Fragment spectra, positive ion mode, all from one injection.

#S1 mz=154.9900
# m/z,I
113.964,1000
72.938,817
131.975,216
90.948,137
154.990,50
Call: Likely inorganic or metal-containing ion. Estimated probability 0.80. Observed at 381 s.

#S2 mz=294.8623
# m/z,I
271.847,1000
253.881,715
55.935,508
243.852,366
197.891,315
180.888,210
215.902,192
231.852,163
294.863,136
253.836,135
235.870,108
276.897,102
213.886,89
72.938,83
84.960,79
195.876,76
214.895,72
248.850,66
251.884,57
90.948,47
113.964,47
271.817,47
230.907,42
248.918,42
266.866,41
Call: Likely inorganic or metal-containing ion. Estimated probability 0.80. Observed at 381 s.

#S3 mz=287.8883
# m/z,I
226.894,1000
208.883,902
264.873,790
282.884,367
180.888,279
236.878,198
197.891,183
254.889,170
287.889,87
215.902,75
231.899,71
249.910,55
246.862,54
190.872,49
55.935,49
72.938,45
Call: Likely inorganic or metal-containing ion. Estimated probability 0.80. Observed at 384 s.

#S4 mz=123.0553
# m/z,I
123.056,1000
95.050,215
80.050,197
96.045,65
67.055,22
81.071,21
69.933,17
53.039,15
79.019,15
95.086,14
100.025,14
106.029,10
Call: The ion is C6H7N2O+. Likely class: Pyridines and derivatives. Estimated probability 1.00. Observed at 384 s.
Annotated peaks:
m/z 53.039 C4H5+ (C2H2N2O lost)
m/z 67.055 C5H7+ (CN2O lost)
m/z 79.019 C5H3O+ (CH4N2 lost)
m/z 80.050 C5H6N+ (HNCO lost)
m/z 96.045 C5H6NO+ (HCN lost)
m/z 106.029 C6H4NO+ (NH3 lost)
m/z 123.056 C6H7N2O+ (precursor)

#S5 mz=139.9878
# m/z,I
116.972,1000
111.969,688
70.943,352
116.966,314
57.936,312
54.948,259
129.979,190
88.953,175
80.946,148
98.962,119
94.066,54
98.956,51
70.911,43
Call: Likely inorganic or metal-containing ion. Estimated probability 0.80. Observed at 386 s.

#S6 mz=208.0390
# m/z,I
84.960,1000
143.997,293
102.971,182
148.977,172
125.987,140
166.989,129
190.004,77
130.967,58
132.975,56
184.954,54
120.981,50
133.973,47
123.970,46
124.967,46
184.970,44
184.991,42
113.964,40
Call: Likely inorganic or metal-containing ion. Estimated probability 0.80. Observed at 386 s.

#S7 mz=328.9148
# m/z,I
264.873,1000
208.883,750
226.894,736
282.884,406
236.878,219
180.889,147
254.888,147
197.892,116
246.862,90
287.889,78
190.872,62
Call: Likely inorganic or metal-containing ion. Estimated probability 0.80. Observed at 387 s.

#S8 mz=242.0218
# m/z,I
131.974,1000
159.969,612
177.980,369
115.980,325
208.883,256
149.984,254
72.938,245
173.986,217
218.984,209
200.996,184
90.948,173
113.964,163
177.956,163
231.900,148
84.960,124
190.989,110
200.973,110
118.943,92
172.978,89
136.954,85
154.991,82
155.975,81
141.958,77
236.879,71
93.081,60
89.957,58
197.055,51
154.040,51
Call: Likely inorganic or metal-containing ion. Estimated probability 0.80. Observed at 381 s.

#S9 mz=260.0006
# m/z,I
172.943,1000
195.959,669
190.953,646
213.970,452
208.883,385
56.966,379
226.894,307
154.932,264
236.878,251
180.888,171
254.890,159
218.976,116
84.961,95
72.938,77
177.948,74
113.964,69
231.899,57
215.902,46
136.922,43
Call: Likely inorganic or metal-containing ion. Estimated probability 0.80. Observed at 383 s.

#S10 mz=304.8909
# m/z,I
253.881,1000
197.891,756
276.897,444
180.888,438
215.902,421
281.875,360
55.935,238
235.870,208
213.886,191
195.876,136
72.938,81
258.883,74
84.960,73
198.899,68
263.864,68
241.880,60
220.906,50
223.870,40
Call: Likely inorganic or metal-containing ion. Estimated probability 0.80. Observed at 386 s.

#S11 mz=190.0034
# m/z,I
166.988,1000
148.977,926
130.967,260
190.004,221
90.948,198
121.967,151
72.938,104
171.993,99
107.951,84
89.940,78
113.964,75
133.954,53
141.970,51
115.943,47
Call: Likely inorganic or metal-containing ion. Estimated probability 0.80. Observed at 385 s.

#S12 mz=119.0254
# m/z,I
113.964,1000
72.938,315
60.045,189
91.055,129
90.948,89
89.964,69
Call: Likely inorganic or metal-containing ion. Estimated probability 0.80. Observed at 387 s.

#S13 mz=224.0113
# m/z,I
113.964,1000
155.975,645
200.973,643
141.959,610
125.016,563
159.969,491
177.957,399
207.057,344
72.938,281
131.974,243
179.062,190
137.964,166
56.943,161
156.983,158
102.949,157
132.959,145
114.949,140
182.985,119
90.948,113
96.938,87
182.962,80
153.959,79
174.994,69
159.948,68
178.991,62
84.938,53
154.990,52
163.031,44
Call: Likely inorganic or metal-containing ion. Estimated probability 0.80. Observed at 380 s.

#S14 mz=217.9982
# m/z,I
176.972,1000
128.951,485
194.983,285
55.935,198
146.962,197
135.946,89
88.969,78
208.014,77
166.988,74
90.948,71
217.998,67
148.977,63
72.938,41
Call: Likely inorganic or metal-containing ion. Estimated probability 0.80. Observed at 385 s.

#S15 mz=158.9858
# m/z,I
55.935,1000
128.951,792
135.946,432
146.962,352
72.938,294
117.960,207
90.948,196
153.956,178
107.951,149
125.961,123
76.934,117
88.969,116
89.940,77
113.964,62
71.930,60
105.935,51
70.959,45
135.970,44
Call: Likely inorganic or metal-containing ion. Estimated probability 0.80. Observed at 383 s.

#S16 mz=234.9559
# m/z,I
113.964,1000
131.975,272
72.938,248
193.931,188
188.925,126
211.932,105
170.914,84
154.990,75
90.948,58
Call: Likely inorganic or metal-containing ion. Estimated probability 0.80. Observed at 388 s.

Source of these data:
Organism: Mus musculus
Instrument: Q Exactive Plus
Preparation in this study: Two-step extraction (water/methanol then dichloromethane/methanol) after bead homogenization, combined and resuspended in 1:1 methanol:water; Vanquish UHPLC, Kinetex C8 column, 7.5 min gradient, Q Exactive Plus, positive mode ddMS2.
Treatment: uninfected control
Extract: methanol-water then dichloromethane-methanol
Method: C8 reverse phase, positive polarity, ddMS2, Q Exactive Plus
Material: lung tissue
Health: healthy
Latitude and longitude as deposited: 35.19 N, 97.44 W
Title: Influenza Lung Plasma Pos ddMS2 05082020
